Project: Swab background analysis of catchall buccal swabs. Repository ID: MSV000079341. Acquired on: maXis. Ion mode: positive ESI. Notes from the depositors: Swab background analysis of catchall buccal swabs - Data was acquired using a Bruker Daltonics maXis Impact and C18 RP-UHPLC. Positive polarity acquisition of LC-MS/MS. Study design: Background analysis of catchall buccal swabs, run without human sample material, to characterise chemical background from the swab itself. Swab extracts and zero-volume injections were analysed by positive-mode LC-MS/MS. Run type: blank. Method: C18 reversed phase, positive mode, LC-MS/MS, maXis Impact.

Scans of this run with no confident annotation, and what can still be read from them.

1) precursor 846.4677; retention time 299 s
dominant, 50-100%:
155.071 [C8H11O3+] 173.081 [C8H13O4+] 217.107 [C10H17O5+] 261.134 [C12H21O6+] 846.466 [C38H72NO19+ (precursor)]
major, 20-50%:
89.060 [C4H9O2+] 133.087 [C6H13O3+] 389.181 [C18H29O9+] 433.204 477.232 [C22H37O11+] 565.281 [C26H45O13+] 829.443 [C38H69O19+]
minor, 5-20%:
111.044 [C6H7O2+] 127.076 [C7H11O2+] 137.060 [C8H9O2+] 156.073 174.083 177.113 [C8H17O4+] 181.087 [C10H13O3+] 199.095 [C10H15O4+] 243.124 [C12H19O5+] 262.137 287.148 [C14H23O6+] 305.159 [C14H25O7+] 345.155 [C16H25O8+] 349.188 [C16H29O8+] 415.192 478.236 503.242 521.258 [C24H41O12+] 522.262 609.309 [C28H49O14+] 653.337 [C30H53O15+] 697.361 [C32H57O16+] 785.418 [C36H65O18+] 830.449
Assignment: Ion formula probably C38H72NO19+. Confidence 0.53.

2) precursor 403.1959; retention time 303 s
dominant, 50-100%:
111.044 [C6H7O2+] 155.073 173.082 [C8H13O4+]
major, 20-50%:
101.061 [C5H9O2+] 217.109 [C10H17O5+] 403.194 [C19H31O9+ (precursor)]
minor, 5-20%:
67.994 83.046 98.963 99.045 [C5H7O2+] 107.084 [C8H11+] 115.964 123.959 129.055 [C6H9O3+] 133.975 141.091 [C8H13O2+] 142.096 149.986 156.074 169.084 172.102 174.083 180.059 208.038 231.124 [C11H19O5+] 241.105 [C12H17O5+] 259.144 270.993 273.158 275.145 311.940 312.200 316.971 318.859 329.969 333.975
Assignment: Ion formula probably C19H31O9+. This ion alone may not settle the call. Confidence 0.55.

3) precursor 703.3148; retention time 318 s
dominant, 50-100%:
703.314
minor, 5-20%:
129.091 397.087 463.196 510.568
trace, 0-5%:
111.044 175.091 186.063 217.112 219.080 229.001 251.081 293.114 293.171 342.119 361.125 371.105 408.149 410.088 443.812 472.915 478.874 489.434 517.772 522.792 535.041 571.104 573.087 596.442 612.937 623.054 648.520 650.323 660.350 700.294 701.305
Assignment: Ion formula probably C31H52NaO16+. This ion alone may not settle the call.

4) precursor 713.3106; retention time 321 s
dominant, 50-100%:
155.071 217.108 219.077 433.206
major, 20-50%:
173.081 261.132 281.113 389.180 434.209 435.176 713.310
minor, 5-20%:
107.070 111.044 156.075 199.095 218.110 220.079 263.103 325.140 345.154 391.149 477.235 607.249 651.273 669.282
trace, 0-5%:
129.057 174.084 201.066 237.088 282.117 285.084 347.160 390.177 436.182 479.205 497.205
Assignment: Low-mass fragments fit 107.070 C4H11O3+. No formula scored well. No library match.

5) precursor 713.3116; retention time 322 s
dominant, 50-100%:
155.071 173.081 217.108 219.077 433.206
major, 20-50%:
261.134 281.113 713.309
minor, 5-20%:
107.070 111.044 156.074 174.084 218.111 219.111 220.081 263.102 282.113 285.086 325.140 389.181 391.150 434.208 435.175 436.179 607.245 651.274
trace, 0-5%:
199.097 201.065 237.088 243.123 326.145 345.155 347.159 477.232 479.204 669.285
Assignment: No formula scored well. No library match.

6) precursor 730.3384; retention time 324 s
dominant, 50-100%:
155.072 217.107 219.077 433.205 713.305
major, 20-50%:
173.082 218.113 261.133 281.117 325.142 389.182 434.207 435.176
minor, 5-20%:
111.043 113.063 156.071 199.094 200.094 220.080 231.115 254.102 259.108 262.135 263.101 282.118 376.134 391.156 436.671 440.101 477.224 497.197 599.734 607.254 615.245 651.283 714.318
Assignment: Ranked ion formulas (unconfirmed): C45H48NO8+ 0.15. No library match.

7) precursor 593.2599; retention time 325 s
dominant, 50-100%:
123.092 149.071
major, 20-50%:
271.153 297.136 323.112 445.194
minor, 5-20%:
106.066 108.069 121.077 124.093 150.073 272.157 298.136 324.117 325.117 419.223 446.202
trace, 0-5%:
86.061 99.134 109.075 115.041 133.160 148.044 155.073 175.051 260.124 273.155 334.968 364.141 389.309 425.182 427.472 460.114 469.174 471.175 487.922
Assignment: Ranked ion formulas (unconfirmed): C28H41N4O8S+ 0.20. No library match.

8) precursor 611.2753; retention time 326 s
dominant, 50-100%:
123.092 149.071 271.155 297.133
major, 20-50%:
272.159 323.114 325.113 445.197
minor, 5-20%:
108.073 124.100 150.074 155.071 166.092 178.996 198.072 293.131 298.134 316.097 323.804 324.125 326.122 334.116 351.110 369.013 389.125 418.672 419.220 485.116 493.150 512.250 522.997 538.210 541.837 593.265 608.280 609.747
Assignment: Neutral losses: H2O to 593.265. Ranked ion formulas (unconfirmed): C36H39N2O7+ 0.15. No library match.

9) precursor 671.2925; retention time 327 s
dominant, 50-100%:
671.293 [C30H48NaO15+ (precursor)]
trace, 0-5%:
155.071 [C8H11O3+] 344.131 345.135 651.313
Assignment: Ion C30H48NaO15+, likely [M+Na]+ of C30H48O15; structure open. Likely class: Carboxylic acids and derivatives. This ion alone may not settle the call. Confidence 0.87.

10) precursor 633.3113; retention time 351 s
dominant, 50-100%:
155.071 [C8H11O3+] 173.081 [C8H13O4+] 217.107 [C10H17O5+]
major, 20-50%:
633.310 [C30H49O14+ (precursor)]
minor, 5-20%:
111.044 [C6H7O2+] 129.055 [C6H9O3+] 156.074 174.085 183.102 [C10H15O3+] 218.112 227.127 [C12H19O4+] 245.139 [C12H21O5+] 261.133 [C12H21O6+] 345.154 [C16H25O8+] 389.180 [C18H29O9+] 433.206 [C20H33O10+] 561.253 [C26H41O13+] 589.283 [C28H45O13+]
trace, 0-5%:
83.050 101.060 [C5H9O2+] 127.076 157.074 199.098 [C10H15O4+] 201.112 228.135 246.141 327.143 346.158 373.186 390.184 399.199 417.210 434.208 443.226 562.255 590.291
Assignment: Ion formula probably C30H49O14+. Confidence 0.69.

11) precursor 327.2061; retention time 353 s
dominant, 50-100%:
123.081 [C8H11O+]
major, 20-50%:
124.084 149.071 [C8H9N2O+]
minor, 5-20%:
95.087 [C7H11+] 106.064 [C7H8N+] 108.056 109.061 119.086 [C9H11+] 121.066 [C8H9O+] 134.048 150.076
trace, 0-5%:
103.049 104.057 105.069 107.050 111.045 [C6H7O2+] 122.080 125.086 129.152 131.084 133.100 140.072 148.071 148.091 154.949 155.073 158.158 161.066 182.073 197.105 213.063 223.083 251.123 268.131 271.143 [C16H19N2O2+] 294.112
Assignment: Ion C20H27N2O2+, likely [M+H]+ of C20H26N2O2; structure open. Likely class: Benzene and substituted derivatives. This scan alone may not settle the call. Confidence 0.90.

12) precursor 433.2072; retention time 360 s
dominant, 50-100%:
155.071 [C8H11O3+]
major, 20-50%:
111.044 [C6H7O2+] 173.081 [C8H13O4+] 208.102 217.107 [C10H17O5+]
minor, 5-20%:
100.051 127.076 [C7H11O2+] 156.074 261.133 [C12H21O6+] 316.152 389.180 [C18H29O9+] 433.206 [C20H33O10+ (precursor)]
trace, 0-5%:
83.049 101.060 [C5H9O2+] 102.064 112.048 113.060 129.056 137.060 174.086 175.081 199.098 209.106 218.110 243.123 262.137 294.140 345.152 371.170
Assignment: Tentatively 1,4,7,14,17,20-hexaoxacyclohexacosane-8,13,21,26-tetrone, O=C1CCCCC(=O)OCCOCCOC(=O)CCCCC(=O)OCCOCCO1 or a related isomer (C20H32O10, [M+H]+). Likely class: Carboxylic acids and derivatives. Confidence 0.52.
Candidates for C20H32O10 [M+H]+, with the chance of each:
  1,4,7,14,17,20-hexaoxacyclohexacosane-8,13,21,26-tetrone, O=C1CCCCC(=O)OCCOCCOC(=O)CCCCC(=O)OCCOCCO1 0.38
  not listed 0.62

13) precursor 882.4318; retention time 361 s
dominant, 50-100%:
155.071 [C8H11O3+] 865.405 [C40H65O20+]
major, 20-50%:
173.081 [C8H13O4+] 217.108 [C10H17O5+] 433.206 452.181 [C18H30NO12+] 866.409
minor, 5-20%:
156.074 218.110 261.133 [C12H21O6+] 389.180 434.209 452.682 453.182 649.305 [C30H49O15+] 821.378 [C38H61O19+] 867.410 882.431 [C40H68NO20+ (precursor)]
trace, 0-5%:
111.044 [C6H7O2+] 174.084 199.098 345.154 371.170 390.184 415.197 430.166 477.233 561.253 587.266 605.279 [C28H45O14+] 606.283 650.306 777.354 822.382 823.385 868.412
Assignment: Ion formula probably C40H68NO20+. Confidence 0.87.

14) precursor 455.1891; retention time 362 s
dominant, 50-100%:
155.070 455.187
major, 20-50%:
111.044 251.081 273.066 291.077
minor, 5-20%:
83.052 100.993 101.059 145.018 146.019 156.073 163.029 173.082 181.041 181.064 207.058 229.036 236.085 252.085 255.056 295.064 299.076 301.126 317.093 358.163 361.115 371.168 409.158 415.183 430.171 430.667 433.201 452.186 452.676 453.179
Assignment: Composition C20H32NaO10+; not identified further. This ion alone may not settle the call.

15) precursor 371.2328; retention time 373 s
dominant, 50-100%:
123.080 [C8H11O+] 175.087 [C10H11N2O+] 193.097 [C10H13N2O2+]
major, 20-50%:
315.170 [C18H23N2O3+]
minor, 5-20%:
95.085 [C7H11+] 108.058 123.112 124.086 148.067 149.070 [C8H9N2O+] 160.064 168.109 176.087 191.084 194.099 297.160 [C18H21N2O2+] 316.175 371.229
trace, 0-5%:
102.057 [C4H8NO2+] 105.071 [C8H9+] 110.097 [C7H12N+] 113.075 120.090 122.071 135.071 147.056 [C8H7N2O+] 159.056 [C9H7N2O+] 163.110 [C11H15O+] 181.971 191.045 [C9H7N2O3+] 204.976 228.980 229.113 267.111 271.942 283.101
Assignment: Ion C22H31N2O3+, likely [M+H]+ of C22H30N2O3; structure open. Confidence 0.87.

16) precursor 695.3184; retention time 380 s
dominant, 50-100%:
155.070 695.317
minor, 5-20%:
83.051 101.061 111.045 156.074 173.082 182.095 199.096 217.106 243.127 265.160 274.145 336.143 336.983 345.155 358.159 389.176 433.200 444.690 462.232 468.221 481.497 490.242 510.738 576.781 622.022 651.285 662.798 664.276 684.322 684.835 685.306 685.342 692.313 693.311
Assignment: Low-mass fragments fit 101.061 C5H9O2+, 83.051 C5H7O+. No formula scored well. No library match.
